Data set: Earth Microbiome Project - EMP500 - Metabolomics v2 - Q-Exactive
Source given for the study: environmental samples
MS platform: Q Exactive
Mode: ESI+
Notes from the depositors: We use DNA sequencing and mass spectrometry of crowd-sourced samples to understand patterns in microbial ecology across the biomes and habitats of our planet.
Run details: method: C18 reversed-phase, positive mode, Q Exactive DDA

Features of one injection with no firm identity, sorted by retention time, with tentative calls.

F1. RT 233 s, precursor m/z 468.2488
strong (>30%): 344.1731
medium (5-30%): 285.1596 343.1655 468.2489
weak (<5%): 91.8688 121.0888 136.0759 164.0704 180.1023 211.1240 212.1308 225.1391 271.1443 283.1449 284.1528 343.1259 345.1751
Formula candidates: C26H34N3O5+ (87% of fragment height).

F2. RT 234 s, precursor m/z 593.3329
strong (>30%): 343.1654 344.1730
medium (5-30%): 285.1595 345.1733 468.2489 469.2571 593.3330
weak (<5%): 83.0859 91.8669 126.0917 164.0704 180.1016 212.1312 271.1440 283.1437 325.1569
C33H45N4O6+; most likely C33H44N4O6 as [M+H]+. No structure assigned.
Peak formulas, by exact mass: 285.1595 = C17H21N2O2+; 343.1654 = C19H23N2O4+; 344.1730 = C19H24N2O4+•; 468.2489 = C26H34N3O5+; 593.3330 = C33H45N4O6+ (precursor)
Structure candidates for C33H44N4O6 [M+H]+, most likely first: CCC1=C(C)C(Cc2[nH]c(C=C3N=C(CC4NC(=O)C(C)C4CC)C(C)=C3CCC(=O)O)c(CCC(=O)O)c2C)NC1=O (in silico): 16%; not listed: 84%

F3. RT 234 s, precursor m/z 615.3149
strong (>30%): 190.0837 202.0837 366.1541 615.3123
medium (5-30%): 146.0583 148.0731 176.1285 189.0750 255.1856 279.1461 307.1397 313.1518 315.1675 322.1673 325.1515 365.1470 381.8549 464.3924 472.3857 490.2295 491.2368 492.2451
Tentatively Urobilinogen, CCC1=C(C)C(Cc2[nH]c(Cc3[nH]c(CC4NC(=O)C(C)=C4CC)c(C)c3CCC(=O)O)c(CCC(=O)O)c2C)NC1=O (C33H44N4O6, [M+Na]+). Class: Tetrapyrroles and derivatives.
Peak formulas, by exact mass: 146.0583 = C7H9NNaO+; 148.0731 = C7H11NNaO+; 176.1285 = C8H18NO3+; 190.0837 = C9H13NNaO2+; 202.0837 = C10H13NNaO2+; 255.1856 = C17H23N2+; 307.1397 = C14H19N4O4+; 313.1518 = C16H22N2NaO3+; 315.1675 = C16H24N2NaO3+; 365.1470 = C19H22N2NaO4+; 615.3123 = C33H44N4NaO6+ (precursor)
Structure candidates for C33H44N4O6 [M+Na]+, most likely first: Urobilinogen, CCC1=C(C)C(Cc2[nH]c(Cc3[nH]c(CC4NC(=O)C(C)=C4CC)c(C)c3CCC(=O)O)c(CCC(=O)O)c2C)NC1=O: 68%; CCC1=C(C)C(Cc2[nH]c(Cc3[nH]c(CC4NC(=O)C(CC)=C4C)c(C)c3CCC(=O)O)c(CCC(=O)O)c2C)NC1=O: 8%; not listed: 24%

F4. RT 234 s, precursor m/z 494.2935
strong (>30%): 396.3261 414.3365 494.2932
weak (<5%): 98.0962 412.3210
C27H44NO5S+; most likely C27H43NO5S as [M+H]+. No structure assigned.
Peak formulas, by exact mass: 396.3261 = C27H42NO+ (loss of H2O4S); 414.3365 = C27H44NO2+ (loss of SO3); 494.2932 = C27H44NO5S+ (precursor)
Structure candidates for C27H43NO5S [M+H]+, most likely first: CC1CCC2C(C)C3CCC4C(CC5C4CC(=O)C4CC(OS(=O)(=O)O)CCC45C)C3CN2C1 (in silico): 10%; CC1CCC2C(C)C3CCC4C(CC5C4CC(OS(=O)(=O)O)C4CC(=O)CCC45C)C3CN2C1 (in silico): 3%; not listed: 87%

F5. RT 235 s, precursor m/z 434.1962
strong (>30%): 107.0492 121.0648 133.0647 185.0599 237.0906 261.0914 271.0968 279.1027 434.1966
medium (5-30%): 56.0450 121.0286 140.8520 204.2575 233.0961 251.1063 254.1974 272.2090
Tentative composition C26H28NO5+.
Peak formulas, by exact mass: 107.0492 = C7H7O+; 121.0286 = C7H5O2+; 121.0648 = C8H9O+; 133.0647 = C9H9O+; 185.0599 = C12H9O2+; 233.0961 = C17H13O+; 237.0906 = C16H13O2+; 251.1063 = C17H15O2+; 261.0914 = C18H13O2+; 271.0968 = C16H15O4+; 434.1966 = C26H28NO5+ (precursor)

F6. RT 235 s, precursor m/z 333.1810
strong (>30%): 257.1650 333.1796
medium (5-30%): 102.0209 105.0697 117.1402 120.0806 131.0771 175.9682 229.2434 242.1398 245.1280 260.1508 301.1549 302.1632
Tentative composition C18H25N2O4+.
Peak formulas, by exact mass: 105.0697 = C8H9+; 120.0806 = C8H10N+; 245.1280 = C14H17N2O2+ (loss of C4H8O2); 257.1650 = C16H21N2O+ (loss of C2H4O3); 301.1549 = C17H21N2O3+ (loss of CH4O); 333.1796 = C18H25N2O4+ (precursor)

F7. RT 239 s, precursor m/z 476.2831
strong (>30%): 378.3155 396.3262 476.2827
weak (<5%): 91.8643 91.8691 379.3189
Tentative composition C27H42NO4S+.
Peak formulas, by exact mass: 378.3155 = C27H40N+ (loss of H2O4S); 396.3262 = C27H42NO+ (loss of SO3); 476.2827 = C27H42NO4S+ (precursor)

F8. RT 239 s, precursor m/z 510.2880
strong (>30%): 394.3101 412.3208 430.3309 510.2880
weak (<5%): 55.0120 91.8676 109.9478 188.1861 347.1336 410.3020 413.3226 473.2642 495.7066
Tentative composition C27H44NO6S+. Class: Steroids and steroid derivatives.
Peak formulas, by exact mass: 412.3208 = C27H42NO2+ (loss of H2O4S); 430.3309 = C27H44NO3+ (loss of SO3); 510.2880 = C27H44NO6S+ (precursor)

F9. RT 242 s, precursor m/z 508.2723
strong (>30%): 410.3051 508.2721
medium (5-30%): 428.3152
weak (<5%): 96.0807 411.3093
Tentative composition C27H42NO6S+.
Peak formulas, by exact mass: 410.3051 = C27H40NO2+ (loss of H2O4S); 428.3152 = C27H42NO3+ (loss of SO3); 508.2721 = C27H42NO6S+ (precursor)

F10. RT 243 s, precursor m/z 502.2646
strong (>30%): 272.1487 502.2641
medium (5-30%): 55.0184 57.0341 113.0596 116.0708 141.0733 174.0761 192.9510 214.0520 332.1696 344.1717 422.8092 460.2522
Small ions: 174.0761 C7H12NO4+, 116.0708 C5H10NO2+, 113.0596 C6H9O2+.

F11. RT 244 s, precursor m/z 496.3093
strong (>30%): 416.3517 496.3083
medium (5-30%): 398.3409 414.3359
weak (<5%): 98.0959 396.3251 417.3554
Tentative composition C27H46NO5S+. Class: Steroids and steroid derivatives.
Peak formulas, by exact mass: 398.3409 = C27H44NO+ (loss of H2O4S); 414.3359 = C27H44NO2+ (loss of H2O3S); 416.3517 = C27H46NO2+ (loss of SO3); 496.3083 = C27H46NO5S+ (precursor)
Structure candidates for C27H45NO5S [M+H]+, most likely first: CC(C)CCCC(C)C1CCC2C3CC(=NO)C4=CC(OS(=O)(=O)O)CCC4(C)C3CCC12C: 10%; CC1CCC2C(C)C3CCC4C(CC5C4CC(O)C4CC(OS(=O)(=O)O)CCC45C)C3CN2C1 (in silico): 5%; not listed: 85%

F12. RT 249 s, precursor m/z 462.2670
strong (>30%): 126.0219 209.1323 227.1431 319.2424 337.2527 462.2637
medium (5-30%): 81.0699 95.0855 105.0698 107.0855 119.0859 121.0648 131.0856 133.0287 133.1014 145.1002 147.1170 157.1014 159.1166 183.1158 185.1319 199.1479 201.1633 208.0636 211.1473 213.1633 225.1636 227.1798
Formula candidates: C26H40NO4S+ (92% of fragment height). If C26H40NO4S+: fragments: 337.2527 C24H33O+, 319.2424 C24H31+, 227.1798 C17H23+, 227.1431 C16H19O+, 225.1636 C17H21+, 213.1633 C16H21+, 211.1473 C16H19+, 209.1323 C16H17+, 208.0636 C7H14NO4S+, 201.1633 C15H21+, 199.1479 C15H19+, 185.1319 C14H17+, 159.1166 C12H15+, 157.1014 C12H13+, 147.1170 C11H15+, 133.1014 C10H13+, 133.0287 C8H5O2+, 131.0856 C10H11+, 126.0219 C2H8NO3S+, 121.0648 C8H9O+, 119.0859 C9H11+, 107.0855 C8H11+, 105.0698 C8H9+, 95.0855 C7H11+, 81.0699 C6H9+.

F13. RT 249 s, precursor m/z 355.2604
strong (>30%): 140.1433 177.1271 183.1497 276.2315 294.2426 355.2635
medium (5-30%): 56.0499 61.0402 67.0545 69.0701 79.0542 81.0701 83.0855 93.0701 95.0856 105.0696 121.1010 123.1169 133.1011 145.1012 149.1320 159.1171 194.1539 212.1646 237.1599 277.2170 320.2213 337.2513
Formula candidates: C19H35N2O4+ (97% of fragment height). If right, neutral C19H34N2O4, [M+H]+. If C19H35N2O4+: peaks explained: 320.2213 C19H30NO3+, 294.2426 C18H32NO2+, 277.2170 C18H29O2+, 276.2315 C18H30NO+, 237.1599 C13H21N2O2+, 212.1646 C12H22NO2+, 194.1539 C12H20NO+, 183.1497 C10H19N2O+, 177.1271 C12H17O+, 159.1171 C12H15+, 149.1320 C11H17+, 145.1012 C11H13+, 140.1433 C9H18N+, 133.1011 C10H13+, 123.1169 C9H15+, 121.1010 C9H13+, 105.0696 C8H9+, 95.0856 C7H11+, 93.0701 C7H9+, 83.0855 C6H11+, 81.0701 C6H9+, 79.0542 C6H7+, 69.0701 C5H9+, 67.0545 C5H7+, 56.0499 C3H6N+.

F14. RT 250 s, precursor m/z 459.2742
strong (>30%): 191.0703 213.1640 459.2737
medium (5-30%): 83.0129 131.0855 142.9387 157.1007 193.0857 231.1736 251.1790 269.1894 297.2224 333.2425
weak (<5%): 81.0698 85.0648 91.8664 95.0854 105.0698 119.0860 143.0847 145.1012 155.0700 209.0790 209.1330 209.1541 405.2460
Ion formula C27H39O6+; adduct and structure open. This scan alone may not settle the call.
Peak formulas, by exact mass: 81.0698 = C6H9+; 83.0129 = C4H3O2+; 85.0648 = C5H9O+; 95.0854 = C7H11+; 105.0698 = C8H9+; 119.0860 = C9H11+; 131.0855 = C10H11+; 143.0847 = C11H11+; 145.1012 = C11H13+; 155.0700 = C8H11O3+; 157.1007 = C12H13+; 191.0703 = C11H11O3+; 193.0857 = C11H13O3+; 209.1330 = C16H17+; 209.1541 = C13H21O2+; 213.1640 = C16H21+; 231.1736 = C16H23O+; 251.1790 = C19H23+; 269.1894 = C19H25O+; 333.2425 = C21H33O3+; 459.2737 = C27H39O6+ (precursor)

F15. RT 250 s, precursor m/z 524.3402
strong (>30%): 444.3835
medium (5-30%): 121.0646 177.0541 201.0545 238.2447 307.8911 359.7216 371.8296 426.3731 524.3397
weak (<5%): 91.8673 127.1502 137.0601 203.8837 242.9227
Tentative composition C29H50NO5S+.
Peak formulas, by exact mass: 121.0646 = C8H9O+; 137.0601 = C8H9O2+; 177.0541 = C10H9O3+; 201.0545 = C12H9O3+; 426.3731 = C29H48NO+ (loss of H2O4S); 444.3835 = C29H50NO2+ (loss of SO3); 524.3397 = C29H50NO5S+ (precursor)

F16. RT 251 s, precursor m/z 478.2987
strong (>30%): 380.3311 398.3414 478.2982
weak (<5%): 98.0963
Tentative composition C27H44NO4S+.
Peak formulas, by exact mass: 380.3311 = C27H42N+ (loss of H2O4S); 398.3414 = C27H44NO+ (loss of SO3); 478.2982 = C27H44NO4S+ (precursor)

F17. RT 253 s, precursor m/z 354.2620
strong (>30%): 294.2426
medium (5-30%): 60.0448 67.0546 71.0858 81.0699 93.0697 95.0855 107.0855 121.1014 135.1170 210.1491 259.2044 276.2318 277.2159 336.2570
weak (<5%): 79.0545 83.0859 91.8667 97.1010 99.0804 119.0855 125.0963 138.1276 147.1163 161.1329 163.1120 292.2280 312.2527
Tentative composition C20H36NO4+.
Peak formulas, by exact mass: 60.0448 = C2H6NO+; 67.0546 = C5H7+; 71.0858 = C5H11+; 81.0699 = C6H9+; 83.0859 = C6H11+; 93.0697 = C7H9+; 95.0855 = C7H11+; 107.0855 = C8H11+; 121.1014 = C9H13+; 125.0963 = C8H13O+; 135.1170 = C10H15+; 147.1163 = C11H15+; 210.1491 = C12H20NO2+; 276.2318 = C18H30NO+ (loss of C2H6O3); 277.2159 = C18H29O2+ (loss of C2H7NO2); 294.2426 = C18H32NO2+ (loss of C2H4O2); 312.2527 = C18H34NO3+ (loss of C2H2O)

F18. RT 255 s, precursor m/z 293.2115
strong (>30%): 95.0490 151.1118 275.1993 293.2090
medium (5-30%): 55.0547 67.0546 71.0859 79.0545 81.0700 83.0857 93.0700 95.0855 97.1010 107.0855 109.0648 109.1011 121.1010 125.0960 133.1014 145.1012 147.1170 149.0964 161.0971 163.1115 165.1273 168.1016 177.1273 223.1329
Small ions: 165.1273 C11H17O+, 163.1115 C11H15O+, 151.1118 C10H15O+, 149.0964 C10H13O+, 147.1170 C11H15+, 145.1012 C11H13+, 133.1014 C10H13+, 125.0960 C8H13O+, 121.1010 C9H13+, 109.1011 C8H13+, 109.0648 C7H9O+, 107.0855 C8H11+, 97.1010 C7H13+, 95.0855 C7H11+, 95.0490 C6H7O+, 93.0700 C7H9+, 83.0857 C6H11+, 81.0700 C6H9+, 79.0545 C6H7+, 71.0859 C5H11+, 67.0546 C5H7+, 55.0547 C4H7+.

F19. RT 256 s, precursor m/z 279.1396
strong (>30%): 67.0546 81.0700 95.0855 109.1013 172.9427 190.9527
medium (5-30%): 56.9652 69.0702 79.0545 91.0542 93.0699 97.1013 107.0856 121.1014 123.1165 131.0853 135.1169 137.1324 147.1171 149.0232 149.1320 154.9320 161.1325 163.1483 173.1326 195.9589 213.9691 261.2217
Small ions: 173.1326 C13H17+, 163.1483 C12H19+, 161.1325 C12H17+, 149.1320 C11H17+, 147.1171 C11H15+, 137.1324 C10H17+, 135.1169 C10H15+, 131.0853 C10H11+, 123.1165 C9H15+, 121.1014 C9H13+, 109.1013 C8H13+, 107.0856 C8H11+, 97.1013 C7H13+, 95.0855 C7H11+, 93.0699 C7H9+, 91.0542 C7H7+, 81.0700 C6H9+, 79.0545 C6H7+, 69.0702 C5H9+, 67.0546 C5H7+.
